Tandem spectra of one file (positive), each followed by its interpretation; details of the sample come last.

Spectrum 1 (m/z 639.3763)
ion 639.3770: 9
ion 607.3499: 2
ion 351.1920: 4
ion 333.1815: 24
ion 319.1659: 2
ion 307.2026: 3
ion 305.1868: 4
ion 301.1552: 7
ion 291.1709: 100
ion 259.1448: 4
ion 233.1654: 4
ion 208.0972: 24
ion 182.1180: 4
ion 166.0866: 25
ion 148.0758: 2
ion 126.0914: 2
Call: Small ions: 166.0866 C9H12NO2+. Tentative formulas, best first: C35H51N4O7+ (score 0.30, explains 100%). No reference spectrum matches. RT 567 s.

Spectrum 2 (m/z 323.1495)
ion 323.1472: 7 <C17H23O6+ precursor>
ion 305.1399: 7
ion 291.1231: 100 <C16H19O5+>
ion 273.1126: 15 <C16H17O4+>
ion 263.1281: 39 <C15H19O4+>
ion 259.0969: 52 <C15H15O4+>
ion 249.1124: 18 <C14H17O4+>
ion 247.0968: 8 <C14H15O4+>
ion 245.1174: 11 <C15H17O3+>
ion 241.0862: 11 <C15H13O3+>
ion 235.0966: 15 <C13H15O4+>
ion 231.1019: 85 <C14H15O3+>
ion 227.0707: 23 <C14H11O3+>
ion 221.0813: 12 <C12H13O4+>
ion 217.0864: 57 <C13H13O3+>
ion 213.0915: 10 <C14H13O2+>
ion 211.0603: 24 <C10H11O5+>
ion 203.1069: 14 <C13H15O2+>
ion 199.0755: 33
ion 197.0811: 25 <C10H13O4+>
ion 195.1016: 13 <C11H15O3+>
ion 189.0911: 15 <C12H13O2+>
ion 189.0550: 8 <C11H9O3+>
ion 183.0658: 7 <C9H11O4+>
ion 171.0805: 9 <C12H11O+>
ion 161.0962: 8 <C11H13O+>
ion 147.1171: 7 <C11H15+>
ion 143.0858: 7 <C11H11+>
ion 137.0963: 9 <C9H13O+>
ion 133.1013: 7
ion 121.1013: 7 <C9H13+>
ion 109.1013: 8 <C8H13+>
ion 107.0857: 8 <C8H11+>
ion 95.0856: 10 <C7H11+>
ion 93.0700: 8 <C7H9+>
ion 81.0701: 9 <C6H9+>
Call: Tentatively COC(=O)CCC(C)=CCC1=C(C)C(=O)C(OC)=C(OC)C1=O or a related isomer (C17H22O6, [M+H]+). Confidence 0.51. RT 571 s.
Candidates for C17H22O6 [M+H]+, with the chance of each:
  COC(=O)CCC(C)=CCC1=C(C)C(=O)C(OC)=C(OC)C1=O, p=35%
  COC(=O)C1CCC(C2=C(C)C(=O)C(OC)=C(OC)C2=O)CC1, p=3%
  not listed, p=62%

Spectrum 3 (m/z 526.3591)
ion 494.2965: 5
ion 225.1858: 5 <C14H25O2+>
ion 203.1282: 4 <C10H19O4+>
ion 159.1172: 3
ion 157.1223: 10 <C9H17O2+>
ion 155.1431: 8 <C10H19O+>
ion 147.1168: 4
ion 145.0861: 100 <C7H13O3+>
ion 143.1069: 23 <C8H15O2+>
ion 135.0807: 3
ion 133.1013: 5
ion 133.0862: 4
ion 129.0912: 22 <C7H13O2+>
ion 125.0962: 13 <C8H13O+>
ion 121.1011: 4 <C9H13+>
ion 119.0854: 4
ion 117.0915: 5 <C6H13O2+>
ion 117.0547: 18 <C5H9O3+>
ion 115.0756: 34 <C6H11O2+>
ion 111.0807: 3
ion 109.1014: 7 <C8H13+>
ion 107.0856: 6 <C8H11+>
ion 105.0699: 4
ion 101.0964: 4
ion 101.0600: 7 <C5H9O2+>
ion 99.0806: 7 <C6H11O+>
ion 97.1012: 9 <C7H13+>
ion 97.0650: 10 <C6H9O+>
ion 95.0858: 8 <C7H11+>
ion 93.0700: 4
ion 89.0598: 8 <C4H9O2+>
ion 87.0807: 4 <C5H11O+>
ion 87.0442: 10 <C4H7O2+>
ion 85.0650: 6 <C5H9O+>
ion 83.0857: 5 <C6H11+>
ion 81.0702: 9 <C6H9+>
Call: Likely formula C25H48O10 ([M+NH4]+, ion C25H52NO10+). A better scan would help confirm this. Confidence 0.72. RT 574 s.

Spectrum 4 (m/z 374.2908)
ion 374.2910: 100 <C20H40NO5+ precursor>
ion 344.0857: 3
ion 314.2695: 3
ion 313.2573: 3
ion 300.2538: 3
ion 281.2313: 2
ion 216.1236: 12 <C10H18NO4+>
ion 188.0922: 11 <C8H14NO4+>
ion 158.1178: 6 <C8H16NO2+>
ion 144.1022: 9 <C7H14NO2+>
ion 142.0864: 2
ion 130.0865: 62 <C6H12NO2+>
ion 116.0708: 89 <C5H10NO2+>
ion 95.0856: 2
ion 88.0759: 3
ion 81.0702: 2
Call: Likely formula C20H40NO5 ([M]+, ion C20H40NO5+). Class: Carboxylic acids and derivatives. Confidence 0.86. RT 567 s.

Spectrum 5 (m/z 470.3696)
ion 453.3424: 8 <C23H49O8+>
ion 339.1792: 5
ion 219.1597: 4 <C11H23O4+>
ion 217.1802: 14 <C12H25O3+>
ion 203.1646: 21 <C11H23O3+>
ion 173.1543: 5 <C10H21O2+>
ion 161.1176: 10 <C8H17O3+>
ion 159.1383: 100 <C9H19O2+>
ion 159.1169: 4 <C12H15+>
ion 147.1169: 4
ion 147.1019: 5 <C7H15O3+>
ion 145.1226: 35 <C8H17O2+>
ion 145.1031: 5
ion 133.1015: 4
ion 131.1069: 13 <C7H15O2+>
ion 131.0707: 7 <C6H11O3+>
ion 121.1012: 5 <C9H13+>
ion 119.0860: 5 <C9H11+>
ion 117.0912: 7 <C6H13O2+>
ion 117.0549: 9 <C5H9O3+>
ion 115.1120: 26 <C7H15O+>
ion 115.0757: 4
ion 109.1013: 4
ion 107.0858: 5 <C8H11+>
ion 104.1072: 14
ion 103.0756: 82 <C5H11O2+>
ion 101.0963: 31 <C6H13O+>
ion 101.0599: 11 <C5H9O2+>
ion 95.0858: 5 <C7H11+>
ion 93.0702: 5 <C7H9+>
ion 89.0599: 58 <C4H9O2+>
ion 87.0807: 19 <C5H11O+>
ion 87.0443: 6 <C4H7O2+>
ion 85.0649: 3
ion 83.0858: 10 <C6H11+>
ion 81.0702: 6 <C6H9+>
Call: Likely formula C23H48O8 ([M+NH4]+, ion C23H52NO8+). Class: Organooxygen compounds. Confidence 0.82. RT 566 s.

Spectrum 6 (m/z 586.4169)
ion 371.2286: 4
ion 239.1483: 3
ion 233.1752: 5 <C12H25O4+>
ion 211.1695: 3
ion 203.1276: 3
ion 189.1120: 2
ion 177.1124: 5 <C8H17O4+>
ion 175.1332: 16 <C9H19O3+>
ion 167.1434: 3
ion 157.1228: 3
ion 149.1328: 4
ion 145.0861: 100 <C7H13O3+>
ion 133.0861: 19
ion 131.0705: 35 <C6H11O3+>
ion 129.0911: 15 <C7H13O2+>
ion 125.0962: 4
ion 117.0912: 36 <C6H13O2+>
ion 117.0548: 10 <C5H9O3+>
ion 115.0755: 8 <C6H11O2+>
ion 109.1012: 2
ion 103.0755: 3
ion 101.0964: 3
ion 101.0599: 2
ion 97.1014: 4
ion 97.0649: 3
ion 95.0857: 2
ion 93.0701: 2
ion 89.0599: 24 <C4H9O2+>
ion 87.0442: 14 <C4H7O2+>
ion 85.0650: 3
ion 83.0857: 3
ion 81.0701: 2
Call: Likely formula C28H56O11 ([M+NH4]+, ion C28H60NO11+). Confidence 0.85. RT 574 s.

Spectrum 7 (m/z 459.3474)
ion 441.3400: 100
ion 423.3291: 62
ion 405.3188: 26
ion 383.2950: 70 <C26H39O2+>
ion 217.1592: 33 <C15H21O+>
ion 213.1640: 39 <C16H21+>
ion 201.1638: 43 <C15H21+>
ion 199.1483: 63 <C15H19+>
ion 191.1432: 29 <C13H19O+>
ion 189.1639: 28 <C14H21+>
ion 187.1483: 47 <C14H19+>
ion 185.1327: 27 <C14H17+>
ion 177.1640: 59 <C13H21+>
ion 175.1484: 49 <C13H19+>
ion 173.1327: 67 <C13H17+>
ion 171.1170: 36 <C13H15+>
ion 163.1484: 27 <C12H19+>
ion 161.1327: 54 <C12H17+>
ion 159.1171: 92 <C12H15+>
ion 157.1014: 49 <C12H13+>
ion 149.1328: 32 <C11H17+>
ion 147.1170: 54 <C11H15+>
ion 145.1013: 55 <C11H13+>
ion 135.1170: 43 <C10H15+>
ion 133.1013: 60
ion 131.0856: 34 <C10H11+>
ion 123.1169: 29 <C9H15+>
ion 121.1013: 70 <C9H13+>
ion 119.0857: 75 <C9H11+>
ion 109.1013: 52 <C8H13+>
ion 107.0856: 67 <C8H11+>
ion 105.0701: 46 <C8H9+>
ion 97.0649: 96 <C6H9O+>
ion 95.0857: 74 <C7H11+>
ion 93.0700: 39 <C7H9+>
ion 81.0702: 55 <C6H9+>
Call: Ion formula C29H47O4+; adduct and structure open. Confidence 1.00. RT 573 s.

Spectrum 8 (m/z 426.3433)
ion 409.3168: 19 <C21H45O7+>
ion 408.2189: 7
ion 391.2075: 7
ion 285.2430: 39
ion 219.1583: 7
ion 217.1802: 20 <C12H25O3+>
ion 203.1645: 8 <C11H23O3+>
ion 173.1539: 77 <C10H21O2+>
ion 161.1176: 17 <C8H17O3+>
ion 159.1382: 100 <C9H19O2+>
ion 147.1166: 7 <C11H15+>
ion 145.1224: 20 <C8H17O2+>
ion 135.1164: 7 <C10H15+>
ion 133.1013: 9
ion 131.1068: 7 <C7H15O2+>
ion 131.0705: 24 <C6H11O3+>
ion 121.1015: 10 <C9H13+>
ion 119.0860: 10 <C9H11+>
ion 117.0912: 35 <C6H13O2+>
ion 117.0549: 22 <C5H9O3+>
ion 115.1119: 84 <C7H15O+>
ion 115.0755: 10 <C6H11O2+>
ion 109.1013: 14 <C8H13+>
ion 109.0649: 7 <C7H9O+>
ion 107.0857: 12 <C8H11+>
ion 105.0700: 7 <C8H9+>
ion 103.0755: 99 <C5H11O2+>
ion 101.0963: 41 <C6H13O+>
ion 101.0599: 13 <C5H9O2+>
ion 97.1015: 9 <C7H13+>
ion 95.0857: 16 <C7H11+>
ion 93.0700: 9 <C7H9+>
ion 89.0599: 29 <C4H9O2+>
ion 87.0806: 27 <C5H11O+>
ion 83.0857: 11 <C6H11+>
ion 81.0702: 16 <C6H9+>
Call: Likely formula C21H44O7 ([M+NH4]+, ion C21H48NO7+). Class: Organooxygen compounds. Confidence 0.79. RT 573 s.

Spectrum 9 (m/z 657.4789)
ion 447.3452: 2
ion 233.1747: 11 <C12H25O4+>
ion 175.1332: 31 <C9H19O3+>
ion 159.1171: 3
ion 157.1227: 5 <C9H17O2+>
ion 149.0964: 3
ion 145.1014: 2
ion 145.0863: 6 <C7H13O3+>
ion 143.0856: 2
ion 133.1013: 2
ion 133.0863: 4
ion 131.0705: 5 <C6H11O3+>
ion 121.1014: 3
ion 121.0649: 2
ion 119.0858: 4
ion 117.0912: 100 <C6H13O2+>
ion 117.0548: 18 <C5H9O3+>
ion 115.0755: 33 <C6H11O2+>
ion 109.1017: 3
ion 109.0649: 3
ion 107.0858: 4
ion 105.0701: 2
ion 101.0964: 9 <C6H13O+>
ion 99.0807: 11 <C6H11O+>
ion 97.0650: 7 <C6H9O+>
ion 95.0856: 3
ion 89.0597: 7 <C4H9O2+ from *COC(C)CO>
ion 87.0443: 4 <C4H7O2+>
ion 85.0651: 2
ion 81.0701: 7 <C6H9+>
Call: [M+H]+ of C33H68O12, probably PPG (11), CC(O)COC(C)COC(C)COC(C)COC(C)COC(C)COC(C)COC(C)COC(C)COC(C)COC(C)CO. Class: Organooxygen compounds. Confidence 0.85. RT 579 s.
Candidates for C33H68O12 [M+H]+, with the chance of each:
  PPG (11), CC(O)COC(C)COC(C)COC(C)COC(C)COC(C)COC(C)COC(C)COC(C)COC(C)COC(C)CO, p=85%
  not listed, p=15%

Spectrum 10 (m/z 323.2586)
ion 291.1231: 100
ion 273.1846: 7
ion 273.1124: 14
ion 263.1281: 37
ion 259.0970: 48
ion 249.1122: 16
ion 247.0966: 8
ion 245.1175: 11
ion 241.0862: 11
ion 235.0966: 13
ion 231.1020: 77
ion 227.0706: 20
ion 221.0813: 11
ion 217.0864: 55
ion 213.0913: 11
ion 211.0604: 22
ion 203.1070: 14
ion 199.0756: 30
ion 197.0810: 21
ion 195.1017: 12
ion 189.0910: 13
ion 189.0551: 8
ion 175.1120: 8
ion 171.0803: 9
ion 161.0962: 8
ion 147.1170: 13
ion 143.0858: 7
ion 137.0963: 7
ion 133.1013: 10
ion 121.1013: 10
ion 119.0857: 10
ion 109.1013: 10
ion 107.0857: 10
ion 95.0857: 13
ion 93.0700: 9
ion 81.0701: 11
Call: Ion formula probably C20H35O3+. Much of the strong signal is not assigned to this ion. RT 572 s.

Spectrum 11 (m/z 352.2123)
ion 335.1852: 10 <C19H27O5+>
ion 334.1846: 10
ion 320.1872: 90
ion 317.2123: 15
ion 317.1756: 10 <C19H25O4+>
ion 306.2090: 19
ion 299.2017: 11
ion 292.1920: 47 <C17H26NO3+>
ion 288.1604: 40 <C17H22NO3+>
ion 276.1613: 11
ion 274.1837: 12
ion 260.1652: 100 <C16H22NO2+>
ion 232.1706: 9 <C15H22NO+>
ion 191.1072: 11 <C12H15O2+>
ion 189.0912: 16 <C12H13O2+>
ion 161.0965: 19 <C11H13O+>
ion 159.1170: 13 <C12H15+>
ion 147.1174: 10 <C11H15+>
ion 145.1016: 11 <C11H13+>
ion 133.1014: 19
ion 123.1170: 10 <C9H15+>
ion 121.1016: 13 <C9H13+>
ion 119.0856: 17 <C9H11+>
ion 117.0549: 12 <C5H9O3+>
ion 109.1014: 17 <C8H13+>
ion 109.0651: 10 <C7H9O+>
ion 107.0858: 13 <C8H11+>
ion 107.0706: 9 <C4H11O3+>
ion 105.0702: 11 <C8H9+>
ion 103.0756: 10 <C5H11O2+>
ion 100.0759: 19 <C5H10NO+>
ion 95.0857: 20 <C7H11+>
ion 93.0702: 16 <C7H9+>
ion 89.0600: 10
ion 81.0701: 16 <C6H9+>
ion 77.0060: 16
Call: Likely formula C19H29NO5 ([M+H]+, ion C19H30NO5+). Confidence 0.83. RT 568 s.

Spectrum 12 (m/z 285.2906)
ion 285.2905: 52 <C17H37N2O+ precursor>
ion 267.1385: 8
ion 253.0866: 3
ion 240.2327: 100 <C15H30NO+>
ion 239.1440: 4
ion 225.1292: 3
ion 221.1538: 9
ion 221.1166: 3
ion 211.0759: 11
ion 207.1385: 3
ion 203.1435: 4
ion 193.1227: 3
ion 189.1642: 3
ion 185.1328: 5
ion 183.1748: 3
ion 175.1484: 6
ion 175.1122: 3
ion 161.1329: 5
ion 159.1172: 3
ion 157.1015: 3
ion 147.1172: 6 <C11H15+>
ion 135.1170: 4
ion 133.1014: 6
ion 123.1171: 4
ion 123.0806: 3
ion 121.1014: 6 <C9H13+>
ion 119.0858: 7 <C9H11+>
ion 109.1014: 7 <C8H13+>
ion 109.0651: 3
ion 107.0857: 6 <C8H11+>
ion 105.0701: 5 <C8H9+>
ion 97.1014: 4 <C7H13+>
ion 95.0857: 12 <C7H11+>
ion 93.0700: 5 <C7H9+>
ion 83.0858: 4 <C6H11+>
ion 81.0702: 9 <C6H9+>
Call: [M+H]+ of C17H36N2O; probably N-[3-(Dimethylamino)propyl]dodecanamide, CCCCCCCCCCCC(=O)NCCCN(C)C or a near isomer. Confidence 0.71. RT 567 s.
Candidates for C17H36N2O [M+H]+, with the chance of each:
  N-[3-(Dimethylamino)propyl]dodecanamide, CCCCCCCCCCCC(=O)NCCCN(C)C, p=71%
  not listed, p=29%

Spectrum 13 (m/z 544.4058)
ion 527.3793: 6 <C26H55O10+>
ion 415.2543: 3
ion 245.2117: 5 <C14H29O3+>
ion 221.1382: 3
ion 201.1851: 8 <C12H25O2+>
ion 177.1124: 16 <C8H17O4+>
ion 157.1590: 4 <C10H21O+>
ion 133.0861: 50
ion 131.0704: 2
ion 130.0864: 2
ion 117.0911: 6 <C6H13O2+>
ion 115.0755: 2
ion 113.1326: 4
ion 107.0704: 3
ion 89.0599: 100 <C4H9O2+>
ion 87.0443: 6 <C4H7O2+>
Call: Tentatively CCCCCCCCOCCOCCOCCOCCOCCOCCOCCOCCOCCO (C26H54O10, [M+NH4]+). Class: Organooxygen compounds. Confidence 0.66. RT 575 s.
Candidates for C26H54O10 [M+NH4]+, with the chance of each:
  CCCCCCCCOCCOCCOCCOCCOCCOCCOCCOCCOCCO, p=66%
  CCCCC(CC)COCCOCCOCCOCCOCCOCCOCCOCCOCCO, p=4%
  not listed, p=30%

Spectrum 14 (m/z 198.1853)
ion 198.1854: 100 <C12H24NO+ precursor>
ion 156.1748: 1 <C10H22N+>
ion 156.1384: 4 <C9H18NO+>
ion 153.1276: 2 <C10H17O+>
ion 142.1228: 13 <C8H16NO+>
ion 138.1354: 1
ion 135.1169: 5 <C10H15+>
ion 128.1071: 21 <C7H14NO+>
ion 114.0915: 27 <C6H12NO+>
ion 111.1169: 4 <C8H15+>
ion 111.0806: 1 <C7H11O+>
ion 109.1013: 2 <C8H13+>
ion 107.0856: 3 <C8H11+>
ion 100.0758: 4 <C5H10NO+>
ion 97.0649: 3 <C6H9O+>
ion 95.0856: 2 <C7H11+>
ion 93.0700: 3 <C7H9+>
ion 91.0545: 1
ion 88.0757: 1 <C4H10NO+>
ion 83.0857: 3 <C6H11+>
ion 83.0493: 1 <C5H7O+>
ion 81.0701: 2 <C6H9+>
ion 79.0545: 1
Call: Tentatively the lipid FA 10:1 amide of dimethylamine (C12H23NO, [M+H]+). Confidence 0.55. RT 577 s.

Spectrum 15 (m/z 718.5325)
ion 447.3457: 3
ion 392.1503: 2
ion 391.1448: 2
ion 233.1750: 7 <C12H25O4+>
ion 219.1584: 7
ion 189.1122: 3
ion 177.1125: 4
ion 175.1333: 20 <C9H19O3+>
ion 175.0966: 4
ion 161.1176: 37 <C8H17O3+>
ion 161.0815: 2
ion 157.1227: 2
ion 145.0863: 35 <C7H13O3+>
ion 143.1071: 2
ion 133.0863: 10
ion 131.0705: 78 <C6H11O3+>
ion 129.0915: 5 <C7H13O2+>
ion 125.0964: 3
ion 117.0912: 52 <C6H13O2+>
ion 117.0549: 24 <C5H9O3+>
ion 115.0756: 14 <C6H11O2+>
ion 109.1014: 2
ion 105.0700: 2
ion 103.0756: 100 <C5H11O2+>
ion 101.0964: 3
ion 101.0599: 10 <C5H9O2+>
ion 99.0808: 6 <C6H11O+>
ion 97.0650: 4 <C6H9O+>
ion 95.0859: 2
ion 93.0702: 2
ion 89.0600: 17 <C4H9O2+>
ion 87.0809: 2
ion 87.0443: 10 <C4H7O2+>
ion 81.0702: 3
Call: Likely formula C35H72O13 ([M+NH4]+, ion C35H76NO13+). Confidence 0.86. RT 570 s.
Candidates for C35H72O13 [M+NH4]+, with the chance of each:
  CC(O)COC(C)COC(C)COC(C)COC(C)COC(C)COC(C)COC(C)COC(C)COC(C)COC(C)COCCO (in silico), p=13%
  CC(CO)OCC(C)OCC(C)OCC(C)OCC(C)OCC(C)OCC(C)OCC(C)OCC(C)OCC(C)OCC(C)OCCO (in silico), p=5%
  not listed, p=82%

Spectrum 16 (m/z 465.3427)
ion 385.2929: 24
ion 240.1534: 6
ion 239.1491: 10 <C10H23O6+>
ion 192.1831: 7
ion 161.1330: 6 <C12H17+>
ion 159.1169: 7 <C12H15+>
ion 157.1226: 100 <C9H17O2+>
ion 157.1014: 6 <C12H13+>
ion 151.0968: 8 <C6H15O4+>
ion 149.0962: 6 <C10H13O+>
ion 145.1015: 6 <C11H13+>
ion 136.1204: 12
ion 135.1169: 24 <C10H15+>
ion 135.0806: 6 <C9H11O+>
ion 133.1012: 9
ion 133.0863: 10
ion 131.0856: 6 <C10H11+>
ion 125.0964: 8 <C8H13O+>
ion 123.1169: 6 <C9H15+>
ion 121.1014: 18 <C9H13+>
ion 119.0856: 10 <C9H11+>
ion 117.0911: 21 <C6H13O2+>
ion 115.0756: 53 <C6H11O2+>
ion 109.1013: 12 <C8H13+>
ion 109.0650: 8 <C7H9O+>
ion 107.0856: 15 <C8H11+>
ion 105.0701: 8 <C8H9+>
ion 101.0963: 10 <C6H13O+>
ion 99.0806: 49 <C6H11O+>
ion 97.0649: 17 <C6H9O+>
ion 95.0856: 19 <C7H11+>
ion 93.0699: 13 <C7H9+>
ion 89.0598: 13 <C4H9O2+>
ion 83.0858: 7 <C6H11+>
ion 81.0701: 32 <C6H9+>
ion 79.0547: 8 <C6H7+>
Call: Ion formula probably C24H49O8+. Confidence 0.51. RT 580 s.

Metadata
Source given for the study: environmental samples
Mass spectrometer: Q Exactive
Material: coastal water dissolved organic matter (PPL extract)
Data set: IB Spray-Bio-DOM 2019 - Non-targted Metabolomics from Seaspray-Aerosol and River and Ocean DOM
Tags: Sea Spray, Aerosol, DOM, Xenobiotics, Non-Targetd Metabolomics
